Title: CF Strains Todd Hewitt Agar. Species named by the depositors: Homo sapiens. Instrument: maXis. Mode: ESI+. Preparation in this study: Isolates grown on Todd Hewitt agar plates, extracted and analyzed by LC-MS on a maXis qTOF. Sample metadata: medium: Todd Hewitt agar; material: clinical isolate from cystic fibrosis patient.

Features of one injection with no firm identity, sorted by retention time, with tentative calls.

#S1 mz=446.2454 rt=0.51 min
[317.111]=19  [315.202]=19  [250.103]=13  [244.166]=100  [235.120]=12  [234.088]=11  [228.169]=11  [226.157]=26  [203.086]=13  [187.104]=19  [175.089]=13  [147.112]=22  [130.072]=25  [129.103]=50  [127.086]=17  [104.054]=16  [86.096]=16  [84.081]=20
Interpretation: C19H36N5O5S+; most likely C19H35N5O5S as [M+H]+. No structure assigned. Class: Polypeptides. A better scan would help confirm this.
Assigned peaks: 315.202 = C14H27N4O4+ | 244.166 = C11H22N3O3+ | 228.169 = C11H22N3O2+ | 226.157 = C16H20N+ | 203.086 = C16H11+ | 175.089 = C7H15N2OS+ | 147.112 = C6H15N2O2+ | 129.103 = C6H13N2O+ | 127.086 = C6H11N2O+ | 86.096 = C5H12N+ | 84.081 = C5H10N+
Candidates for C19H35N5O5S [M+H]+, with the chance of each: CSCCC(N)C(=O)NC(C)C(=O)N1CCCC1C(=O)NC(CCCCN)C(=O)O (in silico) 0.17 | not listed 0.83

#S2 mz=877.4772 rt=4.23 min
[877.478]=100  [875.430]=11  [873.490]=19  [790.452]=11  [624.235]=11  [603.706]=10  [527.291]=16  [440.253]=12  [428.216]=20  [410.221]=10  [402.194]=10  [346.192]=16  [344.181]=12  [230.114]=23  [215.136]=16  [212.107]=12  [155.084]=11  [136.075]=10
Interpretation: Ion formula probably C43H66N8NaO10+. This ion alone may not settle the call.
Assigned peaks: 877.478 = C43H66N8NaO10+ (precursor) | 790.452 = C42H60N7O8+ (loss of CH6NNaO2) | 212.107 = C14H14NO+ | 155.084 = C12H11+ | 136.075 = C8H10NO+

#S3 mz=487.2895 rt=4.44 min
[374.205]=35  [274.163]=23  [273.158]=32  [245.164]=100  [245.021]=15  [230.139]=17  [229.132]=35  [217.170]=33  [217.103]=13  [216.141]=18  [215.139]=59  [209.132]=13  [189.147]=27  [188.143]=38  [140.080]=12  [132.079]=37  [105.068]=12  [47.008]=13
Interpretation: Ion formula probably C26H39N4O5+. A better scan would help confirm this.
Assigned peaks: 374.205 = C20H28N3O4+ | 274.163 = C13H24NO5+ | 273.158 = C16H21N2O2+ | 245.164 = C15H21N2O+ | 230.139 = C11H20NO4+ | 229.132 = C14H17N2O+ | 217.170 = C14H21N2+ | 215.139 = C10H19N2O3+ | 209.132 = C16H17+ | 188.143 = C13H18N+ | 140.080 = C6H10N3O+

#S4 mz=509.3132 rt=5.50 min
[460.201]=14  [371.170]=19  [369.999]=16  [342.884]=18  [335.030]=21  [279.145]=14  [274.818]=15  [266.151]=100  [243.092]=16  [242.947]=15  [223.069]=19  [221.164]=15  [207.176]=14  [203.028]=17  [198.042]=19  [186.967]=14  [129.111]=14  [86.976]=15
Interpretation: Ion formula probably C32H42N2NaO2+. A better scan would help confirm this. Much of the strong signal is not assigned to this ion.

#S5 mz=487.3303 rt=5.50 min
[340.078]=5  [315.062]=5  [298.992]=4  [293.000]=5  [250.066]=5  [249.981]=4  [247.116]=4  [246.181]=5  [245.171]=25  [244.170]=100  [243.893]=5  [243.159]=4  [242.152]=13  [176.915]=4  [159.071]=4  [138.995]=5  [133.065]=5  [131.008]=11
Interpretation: Ion formula C32H43N2O2+; adduct and structure open. A better scan would help confirm this.
Assigned peaks: 244.170 = C16H22NO+ | 242.152 = C16H20NO+ | 133.065 = C9H9O+

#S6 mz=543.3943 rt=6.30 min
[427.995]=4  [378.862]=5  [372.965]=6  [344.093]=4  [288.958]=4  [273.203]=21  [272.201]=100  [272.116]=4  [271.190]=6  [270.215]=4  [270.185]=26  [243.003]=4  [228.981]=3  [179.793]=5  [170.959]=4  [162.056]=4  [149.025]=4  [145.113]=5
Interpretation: Ion formula probably C36H51N2O2+.
Assigned peaks: 272.201 = C18H26NO+ | 270.185 = C18H24NO+

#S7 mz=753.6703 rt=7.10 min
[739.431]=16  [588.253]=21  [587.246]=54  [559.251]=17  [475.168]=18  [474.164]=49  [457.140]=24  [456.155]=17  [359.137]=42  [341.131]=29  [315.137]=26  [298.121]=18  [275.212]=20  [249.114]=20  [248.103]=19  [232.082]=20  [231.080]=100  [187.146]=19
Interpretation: Unknown.

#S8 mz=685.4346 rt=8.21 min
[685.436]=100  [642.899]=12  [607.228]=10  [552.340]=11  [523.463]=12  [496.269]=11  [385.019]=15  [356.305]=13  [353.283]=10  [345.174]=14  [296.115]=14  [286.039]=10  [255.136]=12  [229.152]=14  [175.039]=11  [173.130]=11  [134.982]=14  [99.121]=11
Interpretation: Ion formula C42H63NaO4P+; adduct and structure open. This ion alone may not settle the call.

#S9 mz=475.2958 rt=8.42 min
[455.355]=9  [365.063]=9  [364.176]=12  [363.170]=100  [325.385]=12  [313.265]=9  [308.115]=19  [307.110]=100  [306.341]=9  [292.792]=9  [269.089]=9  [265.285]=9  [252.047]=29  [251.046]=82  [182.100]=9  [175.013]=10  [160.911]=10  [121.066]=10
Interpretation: C28H44O4P+; most likely C28H43O4P as [M+H]+. No structure assigned. A better scan would help confirm this.
Assigned peaks: 363.170 = C20H28O4P+ | 307.110 = C16H20O4P+ | 175.013 = C6H8O4P+
Candidates for C28H43O4P [M+H]+, with the chance of each: CC(C)(C)CC(C)(C)c1ccc(OP(=O)(O)Oc2ccc(C(C)(C)CC(C)(C)C)cc2)cc1 0.24 | bis(4-octylphenyl) hydrogen phosphate, CCCCCCCCc1ccc(OP(=O)(O)Oc2ccc(CCCCCCCC)cc2)cc1 0.03 | bis(2,4-ditert-butylphenyl) hydrogen phosphate, CC(C)(C)c1ccc(OP(=O)(O)Oc2ccc(C(C)(C)C)cc2C(C)(C)C)c(C(C)(C)C)c1 0.03 | not listed 0.70

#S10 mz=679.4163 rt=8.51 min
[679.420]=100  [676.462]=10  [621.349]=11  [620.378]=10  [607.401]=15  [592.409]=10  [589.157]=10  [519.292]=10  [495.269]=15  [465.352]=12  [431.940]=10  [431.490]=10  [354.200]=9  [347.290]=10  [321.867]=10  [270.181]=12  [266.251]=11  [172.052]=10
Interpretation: Ion formula probably C39H60NaO8+. This ion alone may not settle the call.

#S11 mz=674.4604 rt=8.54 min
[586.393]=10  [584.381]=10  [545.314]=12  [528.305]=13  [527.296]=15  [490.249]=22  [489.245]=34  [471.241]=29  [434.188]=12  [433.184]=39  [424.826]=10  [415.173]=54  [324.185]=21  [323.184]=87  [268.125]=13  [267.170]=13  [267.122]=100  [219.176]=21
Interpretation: Likely CC(C)(C)c1cc(CCC(=O)OCC(CO)(CO)COC(=O)CCc2cc(C(C)(C)C)c(O)c(C(C)(C)C)c2)cc(C(C)(C)C)c1O (C39H60O8, [M+NH4]+).
Assigned peaks: 489.245 = C27H37O8+ | 433.184 = C23H29O8+ | 323.184 = C18H27O5+ | 267.122 = C14H19O5+
Candidates for C39H60O8 [M+NH4]+, with the chance of each: CC(C)(C)c1cc(CCC(=O)OCC(CO)(CO)COC(=O)CCc2cc(C(C)(C)C)c(O)c(C(C)(C)C)c2)cc(C(C)(C)C)c1O 0.75 | not listed 0.25

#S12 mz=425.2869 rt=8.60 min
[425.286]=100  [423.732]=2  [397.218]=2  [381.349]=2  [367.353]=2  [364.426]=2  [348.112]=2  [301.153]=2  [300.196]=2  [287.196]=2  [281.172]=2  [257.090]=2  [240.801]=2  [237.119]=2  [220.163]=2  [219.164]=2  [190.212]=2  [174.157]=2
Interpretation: Ion formula probably C22H42NaO6+. A better scan would help confirm this.

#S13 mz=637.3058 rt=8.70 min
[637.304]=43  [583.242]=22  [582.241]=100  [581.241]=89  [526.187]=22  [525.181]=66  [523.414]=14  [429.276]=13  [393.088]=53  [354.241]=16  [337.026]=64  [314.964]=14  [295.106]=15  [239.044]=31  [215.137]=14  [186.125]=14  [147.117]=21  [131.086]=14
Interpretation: Ion formula probably C23H46N6NaO13+. A better scan would help confirm this.
Assigned peaks: 637.304 = C23H46N6NaO13+ (precursor) | 581.241 = C19H38N6NaO13+ (loss of C4H8) | 393.088 = C10H18N4NaO11+ | 186.125 = C11H17NNa+ | 147.117 = C11H15+

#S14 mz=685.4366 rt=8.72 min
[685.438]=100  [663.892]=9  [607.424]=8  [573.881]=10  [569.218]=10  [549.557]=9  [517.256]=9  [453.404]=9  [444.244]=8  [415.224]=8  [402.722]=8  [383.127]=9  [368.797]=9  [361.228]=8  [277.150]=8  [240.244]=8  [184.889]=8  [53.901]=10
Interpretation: Ion formula C42H63NaO4P+; adduct and structure open. This ion alone may not settle the call.

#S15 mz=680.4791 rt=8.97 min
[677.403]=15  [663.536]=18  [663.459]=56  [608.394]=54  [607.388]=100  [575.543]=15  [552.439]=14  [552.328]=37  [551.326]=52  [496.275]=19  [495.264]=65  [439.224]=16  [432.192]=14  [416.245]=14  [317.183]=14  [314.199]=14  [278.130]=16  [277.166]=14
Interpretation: [M+NH4]+ of C42H63O4P; best candidate, uncertain: Tris(2,4-di-tert-butylphenyl)phosphate, CC(C)(C)c1ccc(OP(=O)(Oc2ccc(C(C)(C)C)cc2C(C)(C)C)Oc2ccc(C(C)(C)C)cc2C(C)(C)C)c(C(C)(C)C)c1.

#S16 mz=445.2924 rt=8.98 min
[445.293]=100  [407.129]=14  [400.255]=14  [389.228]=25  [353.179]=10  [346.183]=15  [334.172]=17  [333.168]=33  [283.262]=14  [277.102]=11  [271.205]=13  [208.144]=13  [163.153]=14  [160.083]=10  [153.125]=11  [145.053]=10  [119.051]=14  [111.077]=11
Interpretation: Ion formula probably C25H42NaO5+. This ion alone may not settle the call.

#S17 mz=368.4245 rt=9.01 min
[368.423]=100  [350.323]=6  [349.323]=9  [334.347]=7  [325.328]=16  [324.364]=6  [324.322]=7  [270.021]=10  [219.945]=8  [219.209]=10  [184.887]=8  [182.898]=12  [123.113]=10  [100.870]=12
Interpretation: Ion formula probably C25H54N+. A better scan would help confirm this.

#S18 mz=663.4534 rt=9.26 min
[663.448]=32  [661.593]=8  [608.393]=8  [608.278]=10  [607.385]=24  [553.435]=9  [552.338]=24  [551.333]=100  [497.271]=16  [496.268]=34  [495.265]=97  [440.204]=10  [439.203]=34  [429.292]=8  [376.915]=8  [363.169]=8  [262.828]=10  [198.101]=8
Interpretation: [M+H]+ of C42H63O4P; best candidate, uncertain: Tris(2,4-di-tert-butylphenyl)phosphate, CC(C)(C)c1ccc(OP(=O)(Oc2ccc(C(C)(C)C)cc2C(C)(C)C)Oc2ccc(C(C)(C)C)cc2C(C)(C)C)c(C(C)(C)C)c1. Class: Organic phosphoric acids and derivatives.
Assigned peaks: 663.448 = C42H64O4P+ (precursor) | 607.385 = C38H56O4P+ (loss of C4H8) | 495.265 = C30H40O4P+ | 439.203 = C26H32O4P+ | 363.169 = C20H28O4P+
Candidates for C42H63O4P [M+H]+, with the chance of each: Tris(2,4-di-tert-butylphenyl)phosphate, CC(C)(C)c1ccc(OP(=O)(Oc2ccc(C(C)(C)C)cc2C(C)(C)C)Oc2ccc(C(C)(C)C)cc2C(C)(C)C)c(C(C)(C)C)c1 0.54 | not listed 0.46

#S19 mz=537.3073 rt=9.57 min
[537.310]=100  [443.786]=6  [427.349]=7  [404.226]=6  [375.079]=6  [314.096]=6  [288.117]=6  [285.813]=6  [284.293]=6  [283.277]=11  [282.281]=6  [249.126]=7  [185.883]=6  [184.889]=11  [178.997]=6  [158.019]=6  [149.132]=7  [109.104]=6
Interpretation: Ion formula probably C31H47NaO4P+. This ion alone may not settle the call.

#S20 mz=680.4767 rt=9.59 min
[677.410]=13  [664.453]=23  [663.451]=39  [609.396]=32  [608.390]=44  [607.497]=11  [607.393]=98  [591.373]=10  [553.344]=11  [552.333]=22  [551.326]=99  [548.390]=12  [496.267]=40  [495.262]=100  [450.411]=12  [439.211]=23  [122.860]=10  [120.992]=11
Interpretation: [M+NH4]+ of C42H63O4P; probably Tris(2,4-di-tert-butylphenyl)phosphate, CC(C)(C)c1ccc(OP(=O)(Oc2ccc(C(C)(C)C)cc2C(C)(C)C)Oc2ccc(C(C)(C)C)cc2C(C)(C)C)c(C(C)(C)C)c1 or a near isomer. Class: Organic phosphoric acids and derivatives.
Assigned peaks: 663.451 = C42H64O4P+ (loss of NH3) | 607.393 = C38H56O4P+ (loss of C4H11N) | 553.344 = C34H50O4P+ | 551.326 = C34H48O4P+ | 548.390 = C39H50NO+ | 495.262 = C30H40O4P+ | 450.411 = C32H52N+
Candidates for C42H63O4P [M+NH4]+, with the chance of each: Tris(2,4-di-tert-butylphenyl)phosphate, CC(C)(C)c1ccc(OP(=O)(Oc2ccc(C(C)(C)C)cc2C(C)(C)C)Oc2ccc(C(C)(C)C)cc2C(C)(C)C)c(C(C)(C)C)c1 0.40 | not listed 0.60

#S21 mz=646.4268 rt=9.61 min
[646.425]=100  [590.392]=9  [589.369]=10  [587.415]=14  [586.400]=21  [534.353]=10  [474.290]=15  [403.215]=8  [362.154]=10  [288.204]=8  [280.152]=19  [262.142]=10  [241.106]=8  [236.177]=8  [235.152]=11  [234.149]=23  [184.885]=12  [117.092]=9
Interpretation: Precursor loses C2H4O2 to 586.400. Small ions: 117.092 C6H13O2+.

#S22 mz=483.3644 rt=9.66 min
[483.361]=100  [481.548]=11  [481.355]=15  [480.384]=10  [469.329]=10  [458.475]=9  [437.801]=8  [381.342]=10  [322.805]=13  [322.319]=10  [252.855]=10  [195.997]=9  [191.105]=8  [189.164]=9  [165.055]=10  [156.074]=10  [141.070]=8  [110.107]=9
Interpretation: Ion formula probably C26H52NaO6+. This ion alone may not settle the call.

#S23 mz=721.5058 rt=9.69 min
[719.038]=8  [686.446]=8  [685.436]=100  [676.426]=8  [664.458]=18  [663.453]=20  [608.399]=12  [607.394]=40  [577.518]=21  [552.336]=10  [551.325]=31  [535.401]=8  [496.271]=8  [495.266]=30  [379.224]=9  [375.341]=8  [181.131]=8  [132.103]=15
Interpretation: Ion formula probably C44H70N2O4P+. This ion alone may not settle the call.
Assigned peaks: 663.453 = C42H64O4P+ (loss of C2H6N2) | 551.325 = C34H48O4P+ | 495.266 = C30H40O4P+

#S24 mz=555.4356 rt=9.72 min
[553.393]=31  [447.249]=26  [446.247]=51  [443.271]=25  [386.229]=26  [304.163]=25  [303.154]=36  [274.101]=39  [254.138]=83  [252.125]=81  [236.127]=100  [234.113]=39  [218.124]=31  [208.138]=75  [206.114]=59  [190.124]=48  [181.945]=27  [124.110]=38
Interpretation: Ion formula probably C31H59N2O6+. This ion alone may not settle the call.

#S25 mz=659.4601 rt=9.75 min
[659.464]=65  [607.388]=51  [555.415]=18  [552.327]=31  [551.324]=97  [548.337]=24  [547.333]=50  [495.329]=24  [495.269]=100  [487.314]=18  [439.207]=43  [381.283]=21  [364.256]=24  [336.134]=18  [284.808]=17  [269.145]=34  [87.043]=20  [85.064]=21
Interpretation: C36H64N2NaO7+; most likely C36H64N2O7 as [M+Na]+. No structure assigned. A better scan would help confirm this.
Assigned peaks: 659.464 = C36H64N2NaO7+ (precursor) | 547.333 = C28H48N2NaO7+ | 487.314 = C26H44N2NaO5+ | 269.145 = C11H22N2NaO4+ | 87.043 = C4H7O2+ | 85.064 = C5H9O+
